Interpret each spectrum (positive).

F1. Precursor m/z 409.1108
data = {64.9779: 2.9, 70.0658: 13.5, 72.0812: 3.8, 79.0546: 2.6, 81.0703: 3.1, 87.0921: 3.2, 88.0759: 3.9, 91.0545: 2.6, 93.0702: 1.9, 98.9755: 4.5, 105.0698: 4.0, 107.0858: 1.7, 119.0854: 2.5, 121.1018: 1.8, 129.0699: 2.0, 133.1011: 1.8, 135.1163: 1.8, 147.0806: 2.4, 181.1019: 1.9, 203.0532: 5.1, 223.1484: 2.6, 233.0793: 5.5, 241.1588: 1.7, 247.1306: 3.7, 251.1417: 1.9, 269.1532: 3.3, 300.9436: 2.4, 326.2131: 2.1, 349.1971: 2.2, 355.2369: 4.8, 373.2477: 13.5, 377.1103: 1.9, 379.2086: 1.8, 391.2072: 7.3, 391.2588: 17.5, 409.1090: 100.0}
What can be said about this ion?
Losses from the precursor: C6H8O6 to 233.0793. By mass alone: 105.0698 C8H9+, 91.0545 C7H7+, 88.0759 C4H10NO+, 87.0921 C4H11N2+, 81.0703 C6H9+, 79.0546 C6H7+, 72.0812 C4H10N+, 70.0658 C4H8N+. Often a marker: 70.0658 (proline immonium); isomers are possible. The spectrum may be mixed. Eluted at 339 s. Energy setting: 40.

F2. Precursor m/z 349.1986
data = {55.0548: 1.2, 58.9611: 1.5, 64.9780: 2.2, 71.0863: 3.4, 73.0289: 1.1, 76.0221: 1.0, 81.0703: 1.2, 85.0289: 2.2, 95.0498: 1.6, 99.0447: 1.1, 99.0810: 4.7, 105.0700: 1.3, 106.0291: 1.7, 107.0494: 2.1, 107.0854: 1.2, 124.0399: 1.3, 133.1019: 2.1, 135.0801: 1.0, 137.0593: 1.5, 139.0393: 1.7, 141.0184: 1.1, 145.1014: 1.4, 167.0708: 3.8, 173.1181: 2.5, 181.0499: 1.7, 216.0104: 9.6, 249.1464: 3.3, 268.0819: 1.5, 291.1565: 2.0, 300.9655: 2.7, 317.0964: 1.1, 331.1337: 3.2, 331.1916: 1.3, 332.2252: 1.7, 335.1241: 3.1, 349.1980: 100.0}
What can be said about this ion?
Ion formula probably C18H30NaO5+. A better scan would help confirm this. The spectrum may be mixed. Eluted at 341 s. Energy setting: 40.

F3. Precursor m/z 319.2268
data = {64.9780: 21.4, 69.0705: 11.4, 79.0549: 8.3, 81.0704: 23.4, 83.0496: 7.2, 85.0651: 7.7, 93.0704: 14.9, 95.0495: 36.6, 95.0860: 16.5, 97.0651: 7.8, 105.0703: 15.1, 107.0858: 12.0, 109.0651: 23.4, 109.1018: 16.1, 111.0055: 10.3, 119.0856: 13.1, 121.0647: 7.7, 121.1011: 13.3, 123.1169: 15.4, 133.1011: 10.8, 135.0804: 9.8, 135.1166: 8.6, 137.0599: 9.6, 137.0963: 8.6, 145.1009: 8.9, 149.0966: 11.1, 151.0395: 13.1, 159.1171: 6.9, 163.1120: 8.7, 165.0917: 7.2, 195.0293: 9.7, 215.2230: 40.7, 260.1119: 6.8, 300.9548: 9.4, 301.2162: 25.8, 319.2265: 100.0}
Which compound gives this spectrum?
Assigned ions: 301.2162 C20H29O2+, 95.0495 C6H7O+. Composition C20H31O3+; not identified further. The spectrum may be mixed. Eluted at 341 s. Energy setting: 40.

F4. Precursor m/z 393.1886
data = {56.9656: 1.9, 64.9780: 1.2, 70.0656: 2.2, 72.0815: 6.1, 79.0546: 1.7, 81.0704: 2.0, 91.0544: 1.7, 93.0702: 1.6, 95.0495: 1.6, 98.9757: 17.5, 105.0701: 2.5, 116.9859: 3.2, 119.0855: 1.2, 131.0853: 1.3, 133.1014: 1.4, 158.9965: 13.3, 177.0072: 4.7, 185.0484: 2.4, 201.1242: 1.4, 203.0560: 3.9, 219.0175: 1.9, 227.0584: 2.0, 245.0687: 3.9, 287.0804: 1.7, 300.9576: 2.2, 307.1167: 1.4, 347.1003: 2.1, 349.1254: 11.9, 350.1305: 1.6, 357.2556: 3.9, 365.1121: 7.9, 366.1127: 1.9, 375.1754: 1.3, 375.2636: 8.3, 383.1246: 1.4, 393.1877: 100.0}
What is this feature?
By mass alone: 105.0701 C8H9+, 95.0495 C6H7O+, 93.0702 C7H9+, 91.0544 C7H7+, 81.0704 C6H9+, 79.0546 C6H7+, 72.0815 C4H10N+, 70.0656 C4H8N+. The spectrum may be mixed. Eluted at 340 s. Energy setting: 40.

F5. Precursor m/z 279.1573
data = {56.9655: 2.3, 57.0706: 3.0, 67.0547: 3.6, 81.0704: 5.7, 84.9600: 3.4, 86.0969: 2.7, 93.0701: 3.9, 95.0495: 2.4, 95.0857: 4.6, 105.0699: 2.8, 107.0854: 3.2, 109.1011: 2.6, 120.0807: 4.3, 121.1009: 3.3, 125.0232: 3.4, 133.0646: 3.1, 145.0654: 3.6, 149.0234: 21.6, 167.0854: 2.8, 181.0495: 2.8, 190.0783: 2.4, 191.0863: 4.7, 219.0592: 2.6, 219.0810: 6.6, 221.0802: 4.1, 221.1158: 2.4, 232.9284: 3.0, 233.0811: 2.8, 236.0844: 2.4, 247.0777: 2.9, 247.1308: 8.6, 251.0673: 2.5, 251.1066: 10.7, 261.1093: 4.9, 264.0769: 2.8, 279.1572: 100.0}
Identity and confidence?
Losses from the precursor: CH4O to 247.1308. By mass alone: 121.1009 C9H13+, 120.0807 C8H10N+, 107.0854 C8H11+, 95.0857 C7H11+, 93.0701 C7H9+, 81.0704 C6H9+, 67.0547 C5H7+, 57.0706 C4H9+. Often a marker: 120.0807 (phenylalanine immonium); isomers are possible. The spectrum may be mixed. Eluted at 339 s. Energy setting: 40.

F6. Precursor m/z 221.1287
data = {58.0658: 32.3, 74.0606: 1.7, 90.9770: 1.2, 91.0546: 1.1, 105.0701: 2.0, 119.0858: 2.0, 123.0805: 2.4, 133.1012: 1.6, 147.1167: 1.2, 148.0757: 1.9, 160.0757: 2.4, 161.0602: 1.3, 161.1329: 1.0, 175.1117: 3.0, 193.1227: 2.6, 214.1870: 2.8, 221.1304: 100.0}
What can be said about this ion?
Fragment formulas: 160.0757 C10H10NO+, 123.0805 C8H11O+, 58.0658 C3H8N+. [M+H]+ of C12H16N2O2; best candidate, uncertain: O=c1cccc2n1CC1CC2CN(CO)C1. The spectrum may be mixed. Eluted at 340 s. Energy setting: 40.
Chance of each structure for C12H16N2O2 [M+H]+: 0.62 O=c1cccc2n1CC1CC2CN(CO)C1 | 0.38 not listed

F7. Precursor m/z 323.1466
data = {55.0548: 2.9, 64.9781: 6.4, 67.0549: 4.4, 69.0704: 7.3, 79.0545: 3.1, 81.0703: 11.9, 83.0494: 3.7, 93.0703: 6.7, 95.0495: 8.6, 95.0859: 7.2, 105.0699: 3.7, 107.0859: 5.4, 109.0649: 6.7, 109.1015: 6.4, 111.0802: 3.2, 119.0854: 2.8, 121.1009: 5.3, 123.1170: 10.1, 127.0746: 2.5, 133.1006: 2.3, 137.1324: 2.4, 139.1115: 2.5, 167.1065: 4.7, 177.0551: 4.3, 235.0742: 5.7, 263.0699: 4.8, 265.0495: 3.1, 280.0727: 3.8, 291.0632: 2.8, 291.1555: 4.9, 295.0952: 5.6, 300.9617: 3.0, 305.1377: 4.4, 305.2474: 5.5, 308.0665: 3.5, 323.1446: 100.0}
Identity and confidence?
Formula candidates: C15H24NaO6+ 0.49. Losses from the precursor: H2O to 305.1377. By mass alone: 123.1170 C9H15+, 109.1015 C8H13+, 107.0859 C8H11+, 95.0859 C7H11+, 95.0495 C6H7O+, 93.0703 C7H9+, 81.0703 C6H9+, 69.0704 C5H9+. The spectrum may be mixed. Eluted at 341 s. Energy setting: 40.

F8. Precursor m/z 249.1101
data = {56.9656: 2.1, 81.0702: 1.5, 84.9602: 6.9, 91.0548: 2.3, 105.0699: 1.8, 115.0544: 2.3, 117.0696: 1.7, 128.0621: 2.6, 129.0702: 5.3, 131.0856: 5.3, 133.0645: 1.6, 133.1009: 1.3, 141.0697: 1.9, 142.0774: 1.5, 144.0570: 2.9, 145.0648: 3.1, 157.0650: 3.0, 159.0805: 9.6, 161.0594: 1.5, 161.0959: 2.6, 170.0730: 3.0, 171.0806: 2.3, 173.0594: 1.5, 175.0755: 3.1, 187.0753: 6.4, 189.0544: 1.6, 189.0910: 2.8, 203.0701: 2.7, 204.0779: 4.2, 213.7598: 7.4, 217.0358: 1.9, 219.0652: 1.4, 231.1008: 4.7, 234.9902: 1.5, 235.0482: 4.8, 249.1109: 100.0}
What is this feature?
C12H18NaO4+; most likely C12H18O4 as [M+Na]+. No structure assigned. This ion alone may not settle the call. The spectrum may be mixed. Eluted at 341 s. Energy setting: 40.

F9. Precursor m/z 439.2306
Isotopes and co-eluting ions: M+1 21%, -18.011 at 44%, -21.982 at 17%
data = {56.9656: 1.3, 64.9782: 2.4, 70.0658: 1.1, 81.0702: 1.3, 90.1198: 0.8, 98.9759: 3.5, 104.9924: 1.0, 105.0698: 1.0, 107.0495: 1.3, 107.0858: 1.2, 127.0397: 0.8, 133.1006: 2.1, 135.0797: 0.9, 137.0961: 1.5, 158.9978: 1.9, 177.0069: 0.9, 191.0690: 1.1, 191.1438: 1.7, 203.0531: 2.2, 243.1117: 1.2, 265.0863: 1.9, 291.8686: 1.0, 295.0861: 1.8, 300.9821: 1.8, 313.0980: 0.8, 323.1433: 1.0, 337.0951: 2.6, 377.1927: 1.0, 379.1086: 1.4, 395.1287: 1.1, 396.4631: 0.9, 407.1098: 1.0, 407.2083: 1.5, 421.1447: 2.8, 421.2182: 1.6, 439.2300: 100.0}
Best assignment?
By mass alone: 127.0397 C6H7O3+, 107.0858 C8H11+, 107.0495 C7H7O+, 105.0698 C8H9+, 81.0702 C6H9+, 70.0658 C4H8N+. Often a marker: 70.0658 (proline immonium); isomers are possible. Eluted at 342 s. Energy setting: 40.

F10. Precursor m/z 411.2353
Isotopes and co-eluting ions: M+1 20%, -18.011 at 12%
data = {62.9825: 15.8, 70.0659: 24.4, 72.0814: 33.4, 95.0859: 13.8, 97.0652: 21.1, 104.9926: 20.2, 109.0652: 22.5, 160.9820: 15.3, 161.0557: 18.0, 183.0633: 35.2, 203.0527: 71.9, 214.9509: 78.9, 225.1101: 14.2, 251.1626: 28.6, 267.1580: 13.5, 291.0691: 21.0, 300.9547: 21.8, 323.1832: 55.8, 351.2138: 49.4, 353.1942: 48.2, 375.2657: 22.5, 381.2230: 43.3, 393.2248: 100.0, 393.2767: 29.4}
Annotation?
Losses from the precursor: H2O to 393.2248, C2H4O2 to 351.2138. By mass alone: 109.0652 C7H9O+, 97.0652 C6H9O+, 95.0859 C7H11+, 72.0814 C4H10N+, 70.0659 C4H8N+. Often a marker: 70.0659 (proline immonium); isomers are possible. Eluted at 342 s. Energy setting: 40.

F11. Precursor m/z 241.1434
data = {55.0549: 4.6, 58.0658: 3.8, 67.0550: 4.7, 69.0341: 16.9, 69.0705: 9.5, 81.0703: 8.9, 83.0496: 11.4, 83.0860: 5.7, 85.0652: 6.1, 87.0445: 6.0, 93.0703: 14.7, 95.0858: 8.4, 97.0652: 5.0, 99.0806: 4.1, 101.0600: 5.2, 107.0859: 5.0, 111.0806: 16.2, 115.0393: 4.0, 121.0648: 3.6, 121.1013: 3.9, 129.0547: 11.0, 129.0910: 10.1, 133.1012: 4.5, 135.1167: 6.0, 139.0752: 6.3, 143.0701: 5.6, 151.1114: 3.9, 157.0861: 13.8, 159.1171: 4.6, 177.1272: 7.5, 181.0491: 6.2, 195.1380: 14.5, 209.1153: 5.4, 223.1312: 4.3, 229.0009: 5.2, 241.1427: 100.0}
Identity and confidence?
Assigned ions: 195.1380 C12H19O2+, 157.0861 C8H13O3+, 111.0806 C7H11O+, 93.0703 C7H9+, 83.0496 C5H7O+, 69.0341 C4H5O+. C13H21O4+; most likely C13H20O4 as [M+H]+. No structure assigned. The spectrum may be mixed. Eluted at 342 s. Energy setting: 40.

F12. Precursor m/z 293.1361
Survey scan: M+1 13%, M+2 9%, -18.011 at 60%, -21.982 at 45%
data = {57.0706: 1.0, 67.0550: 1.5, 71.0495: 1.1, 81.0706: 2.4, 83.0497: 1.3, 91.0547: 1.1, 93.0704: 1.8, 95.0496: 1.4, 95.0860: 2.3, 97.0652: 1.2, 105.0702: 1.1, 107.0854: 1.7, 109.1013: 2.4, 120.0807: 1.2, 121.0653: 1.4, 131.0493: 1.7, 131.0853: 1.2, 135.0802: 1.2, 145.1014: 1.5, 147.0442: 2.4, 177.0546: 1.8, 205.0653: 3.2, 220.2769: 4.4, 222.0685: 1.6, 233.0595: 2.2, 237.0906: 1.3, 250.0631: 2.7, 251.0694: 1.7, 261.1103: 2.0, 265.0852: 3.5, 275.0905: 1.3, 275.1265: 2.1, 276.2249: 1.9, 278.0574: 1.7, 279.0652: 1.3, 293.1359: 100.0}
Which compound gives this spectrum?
Losses from the precursor: H2O to 275.1265, CH4O to 261.1103. By mass alone: 121.0653 C8H9O+, 109.1013 C8H13+, 107.0854 C8H11+, 95.0860 C7H11+, 95.0496 C6H7O+, 93.0704 C7H9+, 81.0706 C6H9+, 67.0550 C5H7+. Eluted at 341 s. Energy setting: 40.

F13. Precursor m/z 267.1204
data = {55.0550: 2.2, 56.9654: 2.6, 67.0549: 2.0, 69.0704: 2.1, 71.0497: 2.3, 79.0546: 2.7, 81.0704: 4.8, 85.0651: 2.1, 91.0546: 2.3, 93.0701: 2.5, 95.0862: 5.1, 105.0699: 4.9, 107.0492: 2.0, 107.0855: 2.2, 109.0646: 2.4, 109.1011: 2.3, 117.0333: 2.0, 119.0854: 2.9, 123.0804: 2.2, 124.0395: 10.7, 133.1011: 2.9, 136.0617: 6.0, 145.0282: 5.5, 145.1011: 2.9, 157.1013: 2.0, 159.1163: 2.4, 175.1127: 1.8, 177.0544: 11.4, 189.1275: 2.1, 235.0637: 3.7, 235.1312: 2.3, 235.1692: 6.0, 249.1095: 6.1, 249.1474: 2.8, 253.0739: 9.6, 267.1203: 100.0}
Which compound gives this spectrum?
Composition C12H20NaO5+; not identified further. A better scan would help confirm this. The spectrum may be mixed. Eluted at 342 s. Energy setting: 40.

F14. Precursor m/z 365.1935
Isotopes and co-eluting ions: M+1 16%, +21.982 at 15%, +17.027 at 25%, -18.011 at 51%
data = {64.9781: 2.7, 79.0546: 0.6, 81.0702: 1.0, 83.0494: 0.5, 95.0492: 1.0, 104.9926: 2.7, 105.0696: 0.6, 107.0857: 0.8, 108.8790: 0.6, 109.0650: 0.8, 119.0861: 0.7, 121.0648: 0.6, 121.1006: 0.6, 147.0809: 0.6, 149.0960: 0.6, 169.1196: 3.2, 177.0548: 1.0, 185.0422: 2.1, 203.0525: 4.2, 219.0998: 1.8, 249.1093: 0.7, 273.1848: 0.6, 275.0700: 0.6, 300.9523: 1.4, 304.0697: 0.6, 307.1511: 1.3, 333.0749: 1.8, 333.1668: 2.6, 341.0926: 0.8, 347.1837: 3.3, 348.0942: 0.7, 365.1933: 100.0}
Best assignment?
Fragment formulas: 347.1837 C18H28NaO5+, 203.0525 C6H12NaO6+, 169.1196 C8H18NaO2+. C18H30NaO6+; most likely C18H30O6 as [M+Na]+. No structure assigned. Eluted at 342 s. Energy setting: 40.

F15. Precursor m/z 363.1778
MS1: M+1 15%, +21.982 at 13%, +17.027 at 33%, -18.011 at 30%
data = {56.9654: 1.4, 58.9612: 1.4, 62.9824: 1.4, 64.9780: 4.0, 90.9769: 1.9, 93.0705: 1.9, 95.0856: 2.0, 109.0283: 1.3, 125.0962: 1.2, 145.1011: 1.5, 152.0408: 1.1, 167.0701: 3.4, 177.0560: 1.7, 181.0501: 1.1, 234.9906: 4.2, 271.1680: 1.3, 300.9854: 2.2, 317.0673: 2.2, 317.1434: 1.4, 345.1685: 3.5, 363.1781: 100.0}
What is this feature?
Ion formula probably C18H28NaO6+. A better scan would help confirm this. Eluted at 339 s. Energy setting: 40.

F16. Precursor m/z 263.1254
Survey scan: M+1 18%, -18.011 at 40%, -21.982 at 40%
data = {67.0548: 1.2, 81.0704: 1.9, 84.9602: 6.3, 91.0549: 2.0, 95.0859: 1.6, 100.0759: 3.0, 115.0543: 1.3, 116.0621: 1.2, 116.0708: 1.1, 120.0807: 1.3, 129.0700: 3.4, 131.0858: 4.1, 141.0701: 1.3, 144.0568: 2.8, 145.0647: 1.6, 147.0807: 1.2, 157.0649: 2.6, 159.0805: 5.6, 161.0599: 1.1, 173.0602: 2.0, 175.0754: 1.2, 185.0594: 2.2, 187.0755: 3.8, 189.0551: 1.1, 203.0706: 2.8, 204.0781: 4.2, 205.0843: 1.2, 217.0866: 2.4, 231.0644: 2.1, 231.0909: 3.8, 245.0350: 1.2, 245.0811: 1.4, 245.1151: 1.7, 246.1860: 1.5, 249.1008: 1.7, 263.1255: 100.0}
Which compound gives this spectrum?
Losses from the precursor: H2O to 245.1151. By mass alone: 120.0807 C8H10N+, 116.0708 C5H10NO2+, 95.0859 C7H11+, 91.0549 C7H7+, 81.0704 C6H9+, 67.0548 C5H7+. Often a marker: 120.0807 (phenylalanine immonium), 91.0549 (benzyl or tropylium); isomers are possible. Eluted at 341 s. Energy setting: 40.

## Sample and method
Sample origin: Triticum aestivum
Acquired on: Thermo Q Exactive HF-X Orbitrap
Sample: method: positive polarity, C18; material: grain; strain: Zhengmai 7698; extract: 80% methanol; chromatography: Reversed phase; Thermo Hypersil GOLD C18 (100 x 2.1mm, 1.9um); cultivar: ZM7698
Study: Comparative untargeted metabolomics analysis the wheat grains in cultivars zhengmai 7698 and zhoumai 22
